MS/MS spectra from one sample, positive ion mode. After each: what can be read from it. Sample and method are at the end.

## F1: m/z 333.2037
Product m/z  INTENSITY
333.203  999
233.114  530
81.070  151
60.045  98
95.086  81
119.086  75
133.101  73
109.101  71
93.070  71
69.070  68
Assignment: Small ions: 119.086 C9H11+, 109.101 C8H13+, 95.086 C7H11+, 93.070 C7H9+, 81.070 C6H9+, 69.070 C5H9+, 60.045 C2H6NO+. No confident formula. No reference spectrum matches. Retention time: 4.8 min.

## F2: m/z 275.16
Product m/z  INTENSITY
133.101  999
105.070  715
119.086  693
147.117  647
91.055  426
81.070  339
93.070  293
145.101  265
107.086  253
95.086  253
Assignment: Small ions: 147.117 C11H15+, 119.086 C9H11+, 107.086 C8H11+, 105.070 C8H9+, 95.086 C7H11+, 93.070 C7H9+, 81.070 C6H9+. No confident formula. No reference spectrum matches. Retention time: 4.8 min.

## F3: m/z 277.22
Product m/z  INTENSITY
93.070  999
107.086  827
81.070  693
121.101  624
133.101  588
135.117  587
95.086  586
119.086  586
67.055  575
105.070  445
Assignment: Small ions: 67.055 C5H7+. No confident formula. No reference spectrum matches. Retention time: 4.8 min.

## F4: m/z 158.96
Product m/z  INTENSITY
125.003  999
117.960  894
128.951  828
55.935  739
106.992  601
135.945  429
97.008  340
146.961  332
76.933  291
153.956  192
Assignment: Reads as calcium adduct ion (CaC4H2NO2Na+). Retention time: 4.8 min.

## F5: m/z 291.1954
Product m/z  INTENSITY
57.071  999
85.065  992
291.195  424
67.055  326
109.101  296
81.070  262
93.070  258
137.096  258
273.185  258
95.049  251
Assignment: Small ions: 137.096 C9H13O+, 109.101 C8H13+, 95.049 C6H7O+, 93.070 C7H9+, 85.065 C5H9O+, 81.070 C6H9+, 67.055 C5H7+. No confident formula. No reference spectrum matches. Retention time: 4.8 min.

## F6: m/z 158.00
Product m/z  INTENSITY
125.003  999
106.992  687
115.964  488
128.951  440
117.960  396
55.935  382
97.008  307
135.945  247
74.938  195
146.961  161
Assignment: Likely inorganic or metal-containing ion. Retention time: 4.8 min.

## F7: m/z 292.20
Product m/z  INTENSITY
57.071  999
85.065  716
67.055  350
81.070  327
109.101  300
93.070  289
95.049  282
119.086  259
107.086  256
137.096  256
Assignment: Small ions: 137.096 C9H13O+, 109.101 C8H13+, 107.086 C8H11+, 95.049 C6H7O+, 93.070 C7H9+, 85.065 C5H9O+, 81.070 C6H9+, 67.055 C5H7+. No confident formula. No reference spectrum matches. Retention time: 4.8 min.

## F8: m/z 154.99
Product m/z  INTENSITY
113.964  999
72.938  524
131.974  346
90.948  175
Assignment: Likely inorganic or metal-containing ion. Retention time: 4.8 min.

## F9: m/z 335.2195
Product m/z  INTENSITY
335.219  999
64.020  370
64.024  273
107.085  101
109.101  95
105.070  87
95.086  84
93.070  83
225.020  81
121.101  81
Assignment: Small ions: 109.101 C8H13+, 107.085 C8H11+, 105.070 C8H9+, 95.086 C7H11+, 93.070 C7H9+. No confident formula. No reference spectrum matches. Retention time: 4.9 min.

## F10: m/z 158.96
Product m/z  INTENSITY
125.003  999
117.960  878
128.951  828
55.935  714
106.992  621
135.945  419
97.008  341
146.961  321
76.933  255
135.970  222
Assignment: Reads as calcium adduct ion (CaC4H2NO2Na+). Retention time: 4.9 min.

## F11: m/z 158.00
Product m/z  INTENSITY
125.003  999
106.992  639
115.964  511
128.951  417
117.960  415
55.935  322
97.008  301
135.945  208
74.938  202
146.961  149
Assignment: Likely inorganic or metal-containing ion. Retention time: 4.9 min.

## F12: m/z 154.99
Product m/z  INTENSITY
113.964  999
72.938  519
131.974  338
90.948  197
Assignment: Likely inorganic or metal-containing ion. Retention time: 4.9 min.

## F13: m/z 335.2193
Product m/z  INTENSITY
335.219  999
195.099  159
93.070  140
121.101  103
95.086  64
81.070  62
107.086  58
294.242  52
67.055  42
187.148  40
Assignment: Small ions: 107.086 C8H11+, 95.086 C7H11+, 93.070 C7H9+, 81.070 C6H9+, 67.055 C5H7+. No confident formula. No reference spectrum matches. Retention time: 4.9 min.

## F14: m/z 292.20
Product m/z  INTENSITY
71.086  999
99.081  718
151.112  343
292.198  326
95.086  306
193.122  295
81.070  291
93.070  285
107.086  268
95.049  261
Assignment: Small ions: 151.112 C10H15O+, 107.086 C8H11+, 99.081 C6H11O+, 95.086 C7H11+, 95.049 C6H7O+, 93.070 C7H9+, 81.070 C6H9+, 71.086 C5H11+. No confident formula. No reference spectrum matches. Retention time: 5.0 min.

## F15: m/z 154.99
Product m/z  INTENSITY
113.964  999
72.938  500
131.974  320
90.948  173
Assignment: Likely inorganic or metal-containing ion. Retention time: 5.0 min.

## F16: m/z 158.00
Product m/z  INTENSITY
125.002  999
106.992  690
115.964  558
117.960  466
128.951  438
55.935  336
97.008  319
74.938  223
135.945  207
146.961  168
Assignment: Likely inorganic or metal-containing ion. A better scan would help confirm this. Retention time: 5.0 min.

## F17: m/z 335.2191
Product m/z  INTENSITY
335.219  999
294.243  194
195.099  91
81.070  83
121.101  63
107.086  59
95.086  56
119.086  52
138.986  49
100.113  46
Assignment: Small ions: 119.086 C9H11+, 107.086 C8H11+, 100.113 C6H14N+, 95.086 C7H11+, 81.070 C6H9+. No confident formula. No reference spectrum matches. Retention time: 5.0 min.

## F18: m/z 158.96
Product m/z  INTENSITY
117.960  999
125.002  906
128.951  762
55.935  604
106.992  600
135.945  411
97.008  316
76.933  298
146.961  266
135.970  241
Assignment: Reads as calcium adduct ion (CaC4H2NO2Na+). Retention time: 5.0 min.

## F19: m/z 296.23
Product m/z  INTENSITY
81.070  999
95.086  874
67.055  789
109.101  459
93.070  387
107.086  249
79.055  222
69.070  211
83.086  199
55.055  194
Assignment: A weak lead: FA 18:3;O, C18H30O3, [M+H]+. The selected precursor is its M+1 isotope peak. Retention time: 5.0 min.

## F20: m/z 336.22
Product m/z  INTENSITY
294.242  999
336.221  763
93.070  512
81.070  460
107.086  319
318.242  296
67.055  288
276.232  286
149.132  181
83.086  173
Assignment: Small ions: 149.132 C11H17+, 107.086 C8H11+, 93.070 C7H9+, 83.086 C6H11+, 81.070 C6H9+, 67.055 C5H7+. No confident formula. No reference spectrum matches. Retention time: 5.0 min.

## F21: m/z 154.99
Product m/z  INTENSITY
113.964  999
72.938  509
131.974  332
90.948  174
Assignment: Likely inorganic or metal-containing ion. Retention time: 5.0 min.

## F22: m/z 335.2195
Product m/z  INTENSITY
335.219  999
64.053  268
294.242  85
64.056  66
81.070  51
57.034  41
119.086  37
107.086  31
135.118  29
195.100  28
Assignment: Small ions: 119.086 C9H11+, 107.086 C8H11+, 81.070 C6H9+. No confident formula. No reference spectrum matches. Retention time: 5.0 min.

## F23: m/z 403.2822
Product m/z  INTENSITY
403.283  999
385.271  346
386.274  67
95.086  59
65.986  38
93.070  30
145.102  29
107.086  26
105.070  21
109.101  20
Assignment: Small ions: 109.101 C8H13+, 107.086 C8H11+, 105.070 C8H9+, 93.070 C7H9+. No confident formula. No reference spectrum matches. Retention time: 5.0 min.

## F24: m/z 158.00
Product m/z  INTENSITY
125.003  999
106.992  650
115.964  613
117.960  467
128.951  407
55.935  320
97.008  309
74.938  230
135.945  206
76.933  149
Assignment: Likely inorganic or metal-containing ion. A better scan would help confirm this. Retention time: 5.0 min.

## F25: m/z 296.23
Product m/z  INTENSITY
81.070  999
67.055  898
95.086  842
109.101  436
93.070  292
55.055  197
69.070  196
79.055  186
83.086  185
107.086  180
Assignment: Composition C18H31O3+; not identified further. The selected precursor is its M+1 isotope peak. Retention time: 5.1 min.

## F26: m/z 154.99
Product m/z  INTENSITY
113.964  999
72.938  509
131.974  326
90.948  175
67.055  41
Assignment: Likely inorganic or metal-containing ion. Retention time: 5.1 min.

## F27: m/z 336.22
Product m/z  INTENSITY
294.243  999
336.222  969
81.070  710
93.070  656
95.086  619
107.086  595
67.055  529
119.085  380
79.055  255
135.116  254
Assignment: Small ions: 107.086 C8H11+, 95.086 C7H11+, 93.070 C7H9+, 81.070 C6H9+, 79.055 C6H7+, 67.055 C5H7+. No confident formula. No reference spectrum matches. Retention time: 5.1 min.

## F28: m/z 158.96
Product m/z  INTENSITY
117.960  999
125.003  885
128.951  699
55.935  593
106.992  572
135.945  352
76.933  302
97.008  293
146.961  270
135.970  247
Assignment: Reads as calcium adduct ion (CaC4H2NO2Na+). Retention time: 5.1 min.

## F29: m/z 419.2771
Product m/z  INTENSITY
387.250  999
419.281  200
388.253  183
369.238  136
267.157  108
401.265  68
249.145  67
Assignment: No confident formula. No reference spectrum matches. Retention time: 5.1 min.

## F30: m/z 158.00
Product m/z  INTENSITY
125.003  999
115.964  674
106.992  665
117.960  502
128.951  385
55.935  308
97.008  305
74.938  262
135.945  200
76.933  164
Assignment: Likely inorganic or metal-containing ion. A better scan would help confirm this. Retention time: 5.1 min.

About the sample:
Sample origin: Euphorbiaceae
Mass spectrometer: Q-Exactive Plus
Preparation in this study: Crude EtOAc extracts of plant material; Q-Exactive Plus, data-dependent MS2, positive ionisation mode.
Run details: setting: New Caledonia; method: Q-Exactive Plus, ddMS2, positive mode; material: plant crude extract; extract: ethyl acetate
Title: New Caledonian Euphorbiaceae part1
